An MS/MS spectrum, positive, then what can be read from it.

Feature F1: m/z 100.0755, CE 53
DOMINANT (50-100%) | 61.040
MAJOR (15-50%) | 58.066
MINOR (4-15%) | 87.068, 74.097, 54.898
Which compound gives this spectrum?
Tentative composition C5H10NO+. Some main peaks are unassigned, so the spectrum may be mixed. Retention 0.2 min.

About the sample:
Sample origin: Rattus norvegicus
MS platform: Thermo Q Exactive Orbitrap
Dose: 15 mg/kg/day
Material: serum
Health: control (group housed)
Time: 3 weeks treatment
Treatment: fluoxetine
Run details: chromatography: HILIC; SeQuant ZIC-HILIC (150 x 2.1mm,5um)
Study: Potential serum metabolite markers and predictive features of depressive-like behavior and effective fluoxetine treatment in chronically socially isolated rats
